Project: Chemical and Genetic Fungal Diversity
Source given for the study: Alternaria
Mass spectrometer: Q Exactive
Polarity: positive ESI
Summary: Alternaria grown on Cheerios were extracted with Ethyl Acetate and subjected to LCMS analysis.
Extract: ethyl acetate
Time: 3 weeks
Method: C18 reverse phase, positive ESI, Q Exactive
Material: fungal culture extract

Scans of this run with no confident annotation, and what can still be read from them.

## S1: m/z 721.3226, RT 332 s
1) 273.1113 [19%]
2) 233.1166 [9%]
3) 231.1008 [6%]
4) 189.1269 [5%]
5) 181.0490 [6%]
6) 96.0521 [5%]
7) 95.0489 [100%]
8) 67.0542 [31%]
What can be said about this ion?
Candidate ion formulas, none certain: C28H53N2O19+ (score 0.11, explains 93%). Small ions: 95.0489 C6H7O+, 67.0542 C5H7+.

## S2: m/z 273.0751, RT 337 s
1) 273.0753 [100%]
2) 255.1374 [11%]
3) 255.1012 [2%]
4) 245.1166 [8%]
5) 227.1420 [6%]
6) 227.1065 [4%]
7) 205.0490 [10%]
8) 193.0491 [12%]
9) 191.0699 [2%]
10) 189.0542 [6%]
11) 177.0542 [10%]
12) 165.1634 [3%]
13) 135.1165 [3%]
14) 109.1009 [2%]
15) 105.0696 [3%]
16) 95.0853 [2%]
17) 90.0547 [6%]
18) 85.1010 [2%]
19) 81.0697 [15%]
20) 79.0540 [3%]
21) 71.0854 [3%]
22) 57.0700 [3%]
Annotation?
C15H13O5+; most likely C15H12O5 as [M+H]+. No structure assigned.

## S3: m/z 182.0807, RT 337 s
1) 182.0804 [17%] "precursor"
2) 168.0650 [9%] "C8H10NO3+ loss of CH2"
3) 155.0699 [7%] "C8H11O3+ loss of HCN"
4) 154.0858 [44%] "C8H12NO2+ loss of CO"
5) 153.0782 [5%]
6) 139.0625 [23%] "C7H9NO2+•"
7) 138.0547 [6%] "C7H8NO2+ loss of C2H4O"
8) 123.0675 [100%] "C7H9NO+•"
9) 123.0438 [6%] "C7H7O2+ loss of C2H5NO"
10) 122.0597 [45%] "C7H8NO+ loss of C2H4O2"
11) 108.0441 [7%] "C6H6NO+ loss of C3H6O2"
12) 105.0332 [8%] "C7H5O+ loss of C2H7NO2"
13) 95.0489 [6%] "C6H7O+ loss of C3H5NO2"
14) 94.0649 [4%] "C6H8N+ loss of C3H4O3"
Identity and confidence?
Tentatively N-(3,4-dimethoxyphenyl)formamide, COc1ccc(NC=O)cc1OC or a related isomer (C9H11NO3, [M+H]+). Class: Benzene and substituted derivatives. Estimated probability 0.50.
Ranked candidates for C9H11NO3 [M+H]+: N-(3,4-dimethoxyphenyl)formamide, COc1ccc(NC=O)cc1OC 0.24; other 0.76

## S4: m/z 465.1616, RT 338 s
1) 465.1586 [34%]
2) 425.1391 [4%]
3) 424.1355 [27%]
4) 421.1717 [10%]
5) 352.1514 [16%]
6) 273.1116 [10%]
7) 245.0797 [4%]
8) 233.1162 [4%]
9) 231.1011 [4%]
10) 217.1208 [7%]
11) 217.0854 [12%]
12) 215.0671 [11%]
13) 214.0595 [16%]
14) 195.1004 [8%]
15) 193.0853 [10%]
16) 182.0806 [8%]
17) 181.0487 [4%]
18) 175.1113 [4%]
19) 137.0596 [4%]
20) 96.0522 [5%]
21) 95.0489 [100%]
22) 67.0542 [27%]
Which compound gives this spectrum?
Mass differences fit CO2 to 421.1717. Small ions: 95.0489 C6H7O+, 67.0542 C5H7+.

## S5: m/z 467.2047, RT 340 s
1) 353.1373 [6%] "C21H21O5+"
2) 303.0853 [7%] "C16H15O6+"
3) 235.0957 [6%] "C13H15O4+"
4) 233.1166 [16%] "C14H17O3+"
5) 217.0853 [10%] "C13H13O3+"
6) 193.0855 [5%] "C11H13O3+"
7) 191.0698 [5%] "C11H11O3+"
8) 165.0542 [6%] "C9H9O3+"
9) 137.0594 [5%] "C8H9O2+"
10) 95.0489 [100%] "C6H7O+"
11) 83.0125 [6%] "C4H3O2+"
12) 69.0698 [5%] "C5H9+"
13) 67.0542 [30%] "C5H7+"
What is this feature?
C27H31O7+; most likely C27H30O7 as [M+H]+. No structure assigned. This scan alone may not settle the call. Estimated probability 0.72.

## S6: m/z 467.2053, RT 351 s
1) 322.1511 [12%]
2) 321.1474 [94%] "C21H21O3+"
3) 271.0958 [7%] "C16H15O4+"
4) 253.0852 [23%] "C16H13O3+"
5) 219.1010 [54%] "C13H15O3+"
6) 201.0905 [5%] "C13H13O2+"
7) 151.0385 [4%] "C8H7O3+"
8) 95.0489 [100%] "C6H7O+"
9) 67.0542 [22%] "C5H7+"
Annotation?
C27H31O7+; most likely C27H30O7 as [M+H]+. No structure assigned. Estimated probability 0.78.

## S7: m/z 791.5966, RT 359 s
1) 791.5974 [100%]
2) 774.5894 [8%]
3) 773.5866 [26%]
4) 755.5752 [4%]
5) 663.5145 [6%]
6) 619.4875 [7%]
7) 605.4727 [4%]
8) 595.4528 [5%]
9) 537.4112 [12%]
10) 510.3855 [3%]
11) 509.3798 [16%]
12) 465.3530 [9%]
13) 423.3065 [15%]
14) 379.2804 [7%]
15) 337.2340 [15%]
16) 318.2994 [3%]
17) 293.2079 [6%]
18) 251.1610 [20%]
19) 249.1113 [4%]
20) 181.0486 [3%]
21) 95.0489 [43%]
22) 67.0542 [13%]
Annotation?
Mass differences fit H2O to 773.5866, 2 H2O to 755.5752. Small ions: 95.0489 C6H7O+, 67.0542 C5H7+.

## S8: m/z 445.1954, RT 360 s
1) 401.2053 [10%] "C22H29N2O5+ loss of CO2"
2) 349.1381 [51%] "C17H21N2O6+ loss of C6H8O"
3) 321.1434 [35%] "C16H21N2O5+"
4) 307.1279 [38%] "C15H19N2O5+"
5) 303.1331 [10%] "C16H19N2O4+"
6) 279.1333 [9%] "C14H19N2O4+"
7) 278.1013 [9%] "C14H16NO5+"
8) 265.1176 [100%] "C13H17N2O4+"
9) 238.1067 [79%] "C12H16NO4+"
10) 210.1120 [13%] "C11H16NO3+"
11) 208.0964 [10%] "C11H14NO3+"
12) 194.0807 [16%] "C10H12NO3+"
13) 184.0963 [36%] "C9H14NO3+"
14) 183.0885 [44%] "C9H13NO3+•"
15) 182.0807 [28%] "C9H12NO3+"
16) 181.0726 [9%]
17) 168.0778 [17%] "C9H12O3+•"
18) 154.0858 [15%] "C8H12NO2+"
19) 123.0676 [14%] "C7H9NO+•"
20) 122.0598 [12%] "C7H8NO+"
21) 114.0546 [9%] "C5H8NO2+"
22) 95.0489 [19%] "C6H7O+"
Annotation?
Tentative composition C23H29N2O7+. Estimated probability 0.58.

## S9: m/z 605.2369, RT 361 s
1) 543.2365 [5%] "C33H35O7+ loss of CH2O3"
2) 273.1113 [8%] "C16H17O4+"
3) 231.1009 [6%] "C14H15O3+"
4) 193.0854 [9%] "C11H13O3+"
5) 184.0728 [11%] "C9H12O4+•"
6) 181.0490 [6%] "C9H9O4+"
7) 137.0594 [7%] "C8H9O2+"
8) 123.0437 [5%] "C7H7O2+"
9) 95.0489 [100%] "C6H7O+"
10) 67.0542 [32%] "C5H7+"
What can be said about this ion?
Tentative composition C34H37O10+. Estimated probability 0.81.

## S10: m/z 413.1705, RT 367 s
1) 394.2726 [6%]
2) 370.1834 [15%]
3) 369.1795 [100%] "C21H25N2O4+ loss of CO2"
4) 353.2462 [7%]
5) 287.1995 [7%]
6) 277.1173 [7%] "C14H17N2O4+"
7) 275.1383 [8%] "C15H19N2O3+"
8) 269.1891 [10%] "C19H25O+"
9) 243.1127 [13%] "C14H15N2O2+"
10) 235.1071 [18%] "C12H15N2O3+"
11) 214.1068 [28%] "C10H16NO4+"
12) 208.0963 [34%] "C11H14NO3+"
13) 182.1171 [18%] "C10H16NO2+"
14) 180.1013 [8%] "C10H14NO2+"
15) 153.0782 [6%]
16) 152.0701 [8%] "C8H10NO2+"
17) 121.0645 [10%] "C8H9O+"
18) 105.0696 [10%] "C8H9+"
19) 95.0853 [6%] "C7H11+"
20) 95.0489 [80%] "C6H7O+"
21) 81.0696 [6%] "C6H9+"
22) 67.0542 [29%] "C5H7+"
What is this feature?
Tentative composition C22H25N2O6+. This scan alone may not settle the call. Estimated probability 0.72.

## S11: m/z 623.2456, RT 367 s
1) 299.0905 [9%] "C17H15O5+"
2) 273.1115 [16%] "C16H17O4+"
3) 233.1165 [6%] "C14H17O3+"
4) 231.1011 [5%] "C14H15O3+"
5) 193.0855 [30%] "C11H13O3+"
6) 175.0750 [7%] "C11H11O2+"
7) 95.0489 [100%] "C6H7O+"
8) 67.0542 [32%] "C5H7+"
What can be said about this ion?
Tentative composition C34H39O11+. This ion alone may not settle the call. Estimated probability 0.62.

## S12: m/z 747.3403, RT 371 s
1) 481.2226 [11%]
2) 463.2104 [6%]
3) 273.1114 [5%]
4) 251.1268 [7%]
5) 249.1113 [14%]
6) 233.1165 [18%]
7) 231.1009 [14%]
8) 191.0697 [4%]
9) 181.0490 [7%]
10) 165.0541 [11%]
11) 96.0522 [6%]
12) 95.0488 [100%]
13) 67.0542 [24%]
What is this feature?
Small ions: 95.0488 C6H7O+, 67.0542 C5H7+.

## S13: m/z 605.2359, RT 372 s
1) 543.2364 [9%] "C33H35O7+ loss of CH2O3"
2) 273.1113 [13%] "C16H17O4+"
3) 231.1008 [5%] "C14H15O3+"
4) 193.0854 [22%] "C11H13O3+"
5) 184.0728 [7%]
6) 181.0490 [4%] "C9H9O4+"
7) 137.0594 [6%] "C8H9O2+"
8) 123.0436 [4%] "C7H7O2+"
9) 95.0489 [100%] "C6H7O+"
10) 67.0542 [32%] "C5H7+"
Annotation?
Tentative composition C34H37O10+. Estimated probability 0.81.

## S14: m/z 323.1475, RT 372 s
1) 291.1219 [10%] "C16H19O5+ loss of CH4O"
2) 274.9981 [10%]
3) 273.1112 [10%] "C16H17O4+ loss of CH6O2"
4) 195.0283 [65%] "C9H7O5+"
5) 193.0491 [17%] "C10H9O4+"
6) 169.0490 [27%] "C8H9O4+"
7) 167.0334 [78%] "C8H7O4+"
8) 155.1062 [36%] "C9H15O2+"
9) 141.0905 [8%] "C8H13O2+"
10) 123.0800 [74%] "C8H11O+"
11) 123.0437 [43%] "C7H7O2+"
12) 113.0957 [23%] "C7H13O+"
13) 99.0802 [33%] "C6H11O+"
14) 97.1010 [11%] "C7H13+"
15) 95.0853 [83%] "C7H11+"
16) 95.0489 [14%] "C6H7O+"
17) 81.0697 [100%] "C6H9+"
18) 71.0490 [20%] "C4H7O+"
19) 69.0697 [6%] "C5H9+"
20) 67.0541 [10%] "C5H7+"
21) 62.0601 [14%]
22) 55.0544 [13%] "C4H7+"
Identity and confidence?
Tentatively COC1CCCC(C)OC(=O)Cc2cc(O)cc(O)c2C(=O)C1 (C17H22O6, [M+H]+). Estimated probability 0.58.
Ranked candidates for C17H22O6 [M+H]+: COC1CCCC(C)OC(=O)Cc2cc(O)cc(O)c2C(=O)C1 0.58; COC1CCC(=O)c2c(O)cc(O)cc2CC(=O)OC(C)CC1 0.05; other 0.37

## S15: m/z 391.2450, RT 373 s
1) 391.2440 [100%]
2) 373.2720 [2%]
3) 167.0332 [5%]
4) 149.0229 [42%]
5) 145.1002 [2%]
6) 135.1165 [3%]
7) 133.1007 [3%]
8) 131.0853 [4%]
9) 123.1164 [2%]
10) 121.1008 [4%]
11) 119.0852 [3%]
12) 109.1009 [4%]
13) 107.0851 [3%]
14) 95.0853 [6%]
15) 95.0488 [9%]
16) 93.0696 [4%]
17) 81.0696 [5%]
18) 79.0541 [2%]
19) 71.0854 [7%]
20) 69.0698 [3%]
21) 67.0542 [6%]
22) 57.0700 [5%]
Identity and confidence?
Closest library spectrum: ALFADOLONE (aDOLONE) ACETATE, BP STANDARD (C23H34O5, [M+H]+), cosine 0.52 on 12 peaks; too weak to name it. Small ions: 145.1002 C11H13+, 135.1165 C10H15+, 133.1007 C10H13+, 131.0853 C10H11+, 123.1164 C9H15+, 121.1008 C9H13+, 119.0852 C9H11+, 109.1009 C8H13+, 107.0851 C8H11+, 95.0853 C7H11+, 95.0488 C6H7O+, 93.0696 C7H9+, 81.0696 C6H9+, 71.0854 C5H11+, 69.0698 C5H9+, 67.0542 C5H7+, 57.0700 C4H9+.

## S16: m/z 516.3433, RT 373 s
1) 516.3433 [32%] "precursor"
2) 184.0728 [100%] "C5H15NO4P+"
3) 124.9995 [9%] "C2H6O4P+"
4) 104.1067 [12%] "C5H14NO+"
5) 95.0489 [7%] "C6H7O+"
6) 86.0961 [19%] "C5H12N+"
7) 60.0809 [4%] "C3H10N+"
Which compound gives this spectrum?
Tentative composition C27H51NO6P+. Estimated probability 0.82.
Ranked candidates for C27H51NO6P [M]+: CIML B, CC1CCCCCCCCCCCCCC=CC(OP(=O)(O)OCC[N+](C)(C)C)C=CC=C(O)O1 0.18; other 0.82

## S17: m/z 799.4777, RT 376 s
1) 799.4783 [100%] "precursor"
2) 637.4266 [5%] "C34H62NaO9+"
3) 551.3547 [8%]
4) 454.2861 [5%]
5) 453.2809 [23%] "C23H42NaO7+"
6) 270.1069 [5%]
7) 203.0521 [7%] "C6H12NaO6+"
8) 202.0438 [5%]
9) 201.0365 [36%] "C6H10NaO6+"
10) 186.0494 [4%]
11) 185.0416 [15%] "C6H10NaO5+"
12) 169.0467 [11%] "C6H10NaO4+"
13) 157.0468 [5%] "C5H10NaO4+"
14) 128.0442 [3%]
15) 126.0285 [3%]
16) 113.0206 [14%] "C3H6NaO3+"
17) 112.0128 [5%]
18) 96.0179 [5%]
19) 95.0489 [14%] "C6H7O+"
20) 95.0102 [6%] "C3H4NaO2+"
21) 83.0101 [4%] "C2H4NaO2+"
22) 67.0542 [5%] "C5H7+"
Annotation?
Tentative composition C40H72NaO14+. Estimated probability 0.56.
Ranked candidates for C40H72O14 [M+Na]+: Roselipin 1B, CCC(C)CC(C)CC(C)C(OC1OC(CO)C(O)C(O)C1O)C(C)C=C(C)C(O)C(C)C=C(C)C(O)C(C)C=C(C)C(=O)OCC(O)C(O)C(O)CO 0.27; CCC(C)CC(C)CC(C)C(OC1OC(CO)C(O)C(O)C1O)C(C)C=C(C)CC(C)(O)C=C(C)C(O)C(C)C=C(C)C(=O)OCC(O)C(O)C(O)CO 0.03; other 0.70

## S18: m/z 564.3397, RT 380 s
1) 564.3401 [32%] "precursor"
2) 506.2706 [15%]
3) 505.2674 [100%] "C26H43NaO6P+ loss of C3H9N"
4) 381.2750 [13%]
5) 206.0546 [36%] "C5H14NNaO4P+"
6) 146.9813 [88%] "C2H5NaO4P+"
7) 86.0962 [30%] "C5H12N+"
What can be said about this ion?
Tentative composition C29H52NNaO6P+. This ion alone may not settle the call. Estimated probability 0.80.

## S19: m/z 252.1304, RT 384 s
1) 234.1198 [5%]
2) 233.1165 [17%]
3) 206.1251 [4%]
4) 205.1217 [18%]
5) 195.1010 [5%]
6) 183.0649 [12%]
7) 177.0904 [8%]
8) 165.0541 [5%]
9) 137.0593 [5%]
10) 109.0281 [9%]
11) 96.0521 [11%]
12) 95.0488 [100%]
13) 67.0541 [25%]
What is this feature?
Small ions: 95.0488 C6H7O+, 67.0541 C5H7+.

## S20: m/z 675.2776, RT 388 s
1) 657.2769 [6%]
2) 485.2310 [5%] "C31H33O5+"
3) 427.1837 [8%]
4) 410.1789 [7%]
5) 409.1743 [40%]
6) 381.1792 [8%]
7) 325.1531 [6%]
8) 273.1115 [19%] "C16H17O4+"
9) 257.1165 [6%] "C16H17O3+"
10) 233.1165 [4%] "C14H17O3+"
11) 231.1011 [9%] "C14H15O3+"
12) 193.0855 [4%] "C11H13O3+"
13) 181.0491 [7%] "C9H9O4+"
14) 96.0521 [4%]
15) 95.0489 [100%] "C6H7O+"
16) 67.0542 [30%] "C5H7+"
What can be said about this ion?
Tentative composition C38H43O11+. This scan alone may not settle the call. Estimated probability 0.72.

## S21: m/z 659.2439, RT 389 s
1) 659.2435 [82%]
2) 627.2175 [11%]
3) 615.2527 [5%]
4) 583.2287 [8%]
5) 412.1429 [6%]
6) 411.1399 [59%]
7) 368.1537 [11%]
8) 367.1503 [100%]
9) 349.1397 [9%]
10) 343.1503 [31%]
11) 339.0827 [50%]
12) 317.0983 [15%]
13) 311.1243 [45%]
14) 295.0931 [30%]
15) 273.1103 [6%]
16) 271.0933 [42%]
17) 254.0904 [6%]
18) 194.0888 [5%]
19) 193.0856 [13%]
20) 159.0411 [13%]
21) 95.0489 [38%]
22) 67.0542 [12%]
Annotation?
Mass differences fit CH4O to 627.2175. Small ions: 95.0489 C6H7O+, 67.0542 C5H7+.

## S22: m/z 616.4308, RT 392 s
1) 616.4308 [23%] "precursor"
2) 184.0728 [100%] "C5H15NO4P+"
3) 124.9994 [7%] "C2H6O4P+"
4) 104.1066 [12%] "C5H14NO+"
5) 86.0961 [20%] "C5H12N+"
6) 60.0808 [5%] "C3H10N+"
Which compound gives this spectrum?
A weak lead: LPC 25:3 or its isomer PC O-25:3, C33H62NO7P, [M+H]+. Estimated probability 0.64.
